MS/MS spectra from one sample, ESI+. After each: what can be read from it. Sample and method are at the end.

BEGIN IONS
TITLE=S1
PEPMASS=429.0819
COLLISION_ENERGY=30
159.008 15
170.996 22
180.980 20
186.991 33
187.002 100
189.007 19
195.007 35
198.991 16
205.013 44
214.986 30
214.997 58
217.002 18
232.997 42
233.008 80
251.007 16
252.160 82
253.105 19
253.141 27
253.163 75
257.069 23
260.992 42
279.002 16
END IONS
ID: Formula: undetermined. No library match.

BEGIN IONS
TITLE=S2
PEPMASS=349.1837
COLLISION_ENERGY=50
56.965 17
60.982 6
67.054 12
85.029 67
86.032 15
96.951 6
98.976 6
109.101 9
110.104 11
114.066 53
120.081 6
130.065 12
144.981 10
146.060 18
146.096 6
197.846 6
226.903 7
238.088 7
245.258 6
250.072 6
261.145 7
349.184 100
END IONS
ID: The ion is C14H30NaO8+. This ion alone may not settle the call.

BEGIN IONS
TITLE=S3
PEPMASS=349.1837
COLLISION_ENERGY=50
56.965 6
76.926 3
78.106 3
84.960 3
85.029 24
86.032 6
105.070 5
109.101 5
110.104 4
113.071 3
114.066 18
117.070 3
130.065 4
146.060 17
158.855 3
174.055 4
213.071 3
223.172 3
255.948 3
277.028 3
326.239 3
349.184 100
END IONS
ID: The ion is C14H30NaO8+. This ion alone may not settle the call.

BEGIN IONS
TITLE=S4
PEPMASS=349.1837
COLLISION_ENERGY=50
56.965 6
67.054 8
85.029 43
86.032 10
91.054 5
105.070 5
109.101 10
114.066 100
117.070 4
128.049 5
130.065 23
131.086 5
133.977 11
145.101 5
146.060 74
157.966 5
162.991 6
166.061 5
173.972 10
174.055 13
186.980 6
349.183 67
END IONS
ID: The ion is C14H30NaO8+. This ion alone may not settle the call.

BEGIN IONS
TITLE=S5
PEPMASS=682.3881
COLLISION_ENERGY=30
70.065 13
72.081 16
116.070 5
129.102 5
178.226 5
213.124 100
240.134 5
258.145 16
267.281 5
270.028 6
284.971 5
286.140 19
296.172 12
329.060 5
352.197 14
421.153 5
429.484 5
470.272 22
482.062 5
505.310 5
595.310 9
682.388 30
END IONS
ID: Likely formula C30H51N9O9 ([M+H]+, ion C30H52N9O9+). Confidence 0.85.
Peaks:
- m/z 70.065 C4H8N+
- m/z 72.081 C4H10N+
- m/z 116.070 C5H10NO2+
- m/z 129.102 C6H13N2O+
- m/z 213.124 C10H17N2O3+
- m/z 240.134 C11H18N3O3+
- m/z 258.145 C11H20N3O4+
- m/z 286.140 C12H20N3O5+
- m/z 296.172 C13H22N5O3+
- m/z 352.197 C15H30NO8+
- m/z 470.272 C20H36N7O6+
- m/z 505.310 C20H41N8O7+
- m/z 595.310 C27H43N6O9+ (loss of C3H9N3)
- m/z 682.388 precursor

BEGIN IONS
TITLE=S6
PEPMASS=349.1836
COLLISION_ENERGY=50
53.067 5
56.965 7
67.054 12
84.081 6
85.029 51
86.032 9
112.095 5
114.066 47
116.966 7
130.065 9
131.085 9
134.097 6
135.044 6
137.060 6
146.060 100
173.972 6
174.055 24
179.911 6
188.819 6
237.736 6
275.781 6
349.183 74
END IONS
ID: The ion is C14H30NaO8+. This ion alone may not settle the call.

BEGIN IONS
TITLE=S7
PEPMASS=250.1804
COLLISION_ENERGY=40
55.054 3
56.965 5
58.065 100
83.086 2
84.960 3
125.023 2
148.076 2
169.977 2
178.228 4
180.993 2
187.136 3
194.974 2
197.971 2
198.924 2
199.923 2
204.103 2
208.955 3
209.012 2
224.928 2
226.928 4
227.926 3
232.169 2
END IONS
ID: [M+H]+ of C15H23NO2; best candidate, uncertain: N,O-Desmethyltramadol, CN(C)CC1CCCCC1(O)c1cccc(O)c1. Confidence 0.69.
Possible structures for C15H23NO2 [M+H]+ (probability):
- N,O-Desmethyltramadol, CN(C)CC1CCCCC1(O)c1cccc(O)c1: 0.69
- not listed: 0.31
Peaks:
- m/z 58.065 C3H8N+

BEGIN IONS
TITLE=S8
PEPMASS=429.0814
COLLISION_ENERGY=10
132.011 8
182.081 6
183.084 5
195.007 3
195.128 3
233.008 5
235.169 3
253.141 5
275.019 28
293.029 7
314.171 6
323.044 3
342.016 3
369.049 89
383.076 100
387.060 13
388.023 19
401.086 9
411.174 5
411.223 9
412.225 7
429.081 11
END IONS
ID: Precursor loses CH2O2 to 383.076. Formula candidates: C13H21N2O12S+ (65% of fragment height). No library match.

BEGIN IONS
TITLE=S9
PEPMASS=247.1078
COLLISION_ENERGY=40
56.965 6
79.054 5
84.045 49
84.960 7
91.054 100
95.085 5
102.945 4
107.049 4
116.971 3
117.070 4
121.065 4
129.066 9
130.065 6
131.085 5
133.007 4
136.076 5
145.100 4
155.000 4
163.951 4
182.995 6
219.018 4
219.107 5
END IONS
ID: [M+H]+ of C13H14N2O3; best candidate, uncertain: Antineoplaston A10, O=C1CCC(NC(=O)Cc2ccccc2)C(=O)N1. Likely class: Carboxylic acids and derivatives. Confidence 0.64.
Possible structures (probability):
- Antineoplaston A10, O=C1CCC(NC(=O)Cc2ccccc2)C(=O)N1 as [M+H]+: 0.64
- Phenylacetylglutamine, NC(=O)CCC(NC(=O)Cc1ccccc1)C(=O)O as [M+H-H2O]+: 0.11
- O=C1CCC(NC(=O)C2=CC=CCC=C2)C(=O)N1 as [M+H]+: 0.04
- not listed: 0.21
Peaks:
- m/z 79.054 C6H7+
- m/z 84.045 C4H6NO+
- m/z 91.054 C7H7+
- m/z 95.085 C7H11+
- m/z 129.066 C5H9N2O2+
- m/z 130.065 C9H8N+
- m/z 131.085 C10H11+
- m/z 136.076 C8H10NO+

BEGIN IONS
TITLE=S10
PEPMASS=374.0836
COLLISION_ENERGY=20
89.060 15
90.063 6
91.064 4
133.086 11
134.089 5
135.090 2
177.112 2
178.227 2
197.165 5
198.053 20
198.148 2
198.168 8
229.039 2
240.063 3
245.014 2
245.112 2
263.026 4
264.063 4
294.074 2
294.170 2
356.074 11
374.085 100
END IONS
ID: Likely formula C16H17NO8 ([M+Na]+, ion C16H17NNaO8+). A better scan would help confirm this. Confidence 0.92.
Peaks:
- m/z 89.060 C4H9O2+
- m/z 133.086 C6H13O3+
- m/z 198.053 C10H9NNaO2+
- m/z 240.063 C12H11NNaO3+
- m/z 264.063 C14H11NNaO3+
- m/z 294.074 C15H13NNaO4+ (loss of CH4O4)
- m/z 356.074 C16H15NNaO7+ (loss of H2O)
- m/z 374.085 precursor

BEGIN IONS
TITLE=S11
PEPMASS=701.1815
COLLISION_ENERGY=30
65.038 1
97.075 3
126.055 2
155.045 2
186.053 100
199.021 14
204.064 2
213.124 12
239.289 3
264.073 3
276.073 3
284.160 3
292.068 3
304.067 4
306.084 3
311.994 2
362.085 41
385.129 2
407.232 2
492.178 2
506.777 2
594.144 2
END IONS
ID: Best ion formula, uncertain: C30H34N2NaO16+. Likely class: Organooxygen compounds. Confidence 0.83.
Possible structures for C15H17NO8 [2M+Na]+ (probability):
- 6-Hydroxy-5-methoxyindole glucuronide, COc1cc2cc[nH]c2cc1OC1OC(C(=O)O)C(O)C(O)C1O: 0.07
- 5-Hydroxy-6-methoxyindole glucuronide, COc1cc2[nH]ccc2cc1OC1OC(C(=O)O)C(O)C(O)C1O: 0.06
- not listed: 0.87
Peaks:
- m/z 186.053 C9H9NNaO2+
- m/z 199.021 C6H8NaO6+
- m/z 213.124 C10H17N2O3+
- m/z 362.085 C15H17NNaO8+

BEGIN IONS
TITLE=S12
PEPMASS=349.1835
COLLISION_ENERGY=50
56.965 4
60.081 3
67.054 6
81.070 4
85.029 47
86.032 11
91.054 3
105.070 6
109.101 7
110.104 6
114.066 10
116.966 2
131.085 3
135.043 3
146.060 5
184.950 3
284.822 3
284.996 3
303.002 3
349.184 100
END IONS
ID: [M+Na]+ of C14H30O8; best candidate, uncertain: heptaethylene glycol, OCCOCCOCCOCCOCCOCCOCCO. Likely class: Organooxygen compounds. This ion alone may not settle the call. Confidence 0.59.
Peaks:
- m/z 67.054 C5H7+
- m/z 81.070 C6H9+
- m/z 85.029 C4H5O2+
- m/z 91.054 C7H7+
- m/z 105.070 C8H9+
- m/z 109.101 C8H13+
- m/z 131.085 C10H11+
- m/z 349.184 precursor

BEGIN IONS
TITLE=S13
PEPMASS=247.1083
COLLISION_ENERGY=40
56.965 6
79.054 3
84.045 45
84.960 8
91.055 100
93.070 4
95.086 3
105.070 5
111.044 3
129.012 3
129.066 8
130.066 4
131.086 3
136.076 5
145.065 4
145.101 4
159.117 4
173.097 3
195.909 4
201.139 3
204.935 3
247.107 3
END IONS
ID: [M+H]+ of C13H14N2O3; best candidate, uncertain: Antineoplaston A10, O=C1CCC(NC(=O)Cc2ccccc2)C(=O)N1. Likely class: Carboxylic acids and derivatives. Confidence 0.65.
Possible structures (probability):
- Antineoplaston A10, O=C1CCC(NC(=O)Cc2ccccc2)C(=O)N1 as [M+H]+: 0.65
- Phenylacetylglutamine, NC(=O)CCC(NC(=O)Cc1ccccc1)C(=O)O as [M+H-H2O]+: 0.11
- O=C1CCC(NC(=O)C2=CC=CCC=C2)C(=O)N1 as [M+H]+: 0.04
- not listed: 0.20
Peaks:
- m/z 84.045 C4H6NO+
- m/z 91.055 C7H7+
- m/z 105.070 C8H9+
- m/z 129.066 C5H9N2O2+
- m/z 136.076 C8H10NO+
- m/z 247.107 precursor

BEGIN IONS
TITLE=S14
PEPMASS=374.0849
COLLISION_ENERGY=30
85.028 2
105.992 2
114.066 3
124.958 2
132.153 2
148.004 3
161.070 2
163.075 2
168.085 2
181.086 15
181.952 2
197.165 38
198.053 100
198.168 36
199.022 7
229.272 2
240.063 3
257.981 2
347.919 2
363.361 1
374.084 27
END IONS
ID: Likely formula C16H17NO8 ([M+Na]+, ion C16H17NNaO8+). Confidence 0.86.
Possible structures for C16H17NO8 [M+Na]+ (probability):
- Cc1cc(=O)oc2cc(NC(=O)C3OC(O)C(O)C(O)C3O)ccc12 (in silico): 0.12
- not listed: 0.88
Peaks:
- m/z 181.086 C10H13O3+
- m/z 198.053 C10H9NNaO2+
- m/z 199.022 C6H8NaO6+
- m/z 374.084 precursor

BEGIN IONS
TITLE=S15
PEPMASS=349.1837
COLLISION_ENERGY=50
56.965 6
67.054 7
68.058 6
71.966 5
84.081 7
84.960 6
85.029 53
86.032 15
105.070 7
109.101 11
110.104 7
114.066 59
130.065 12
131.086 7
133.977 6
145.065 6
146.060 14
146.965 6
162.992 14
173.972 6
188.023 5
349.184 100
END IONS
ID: Fragments with one fitting formula: 145.065 C10H9O+, 131.086 C10H11+, 130.065 C9H8N+, 114.066 C4H8N3O+, 109.101 C8H13+, 105.070 C8H9+, 85.029 C4H5O2+, 84.081 C5H10N+, 67.054 C5H7+. Possible markers: 130.065 (indole methylene). Formula candidates: C12H25N6O6+ (59% of fragment height). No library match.

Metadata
Species named by the depositors: Homo sapiens
Project: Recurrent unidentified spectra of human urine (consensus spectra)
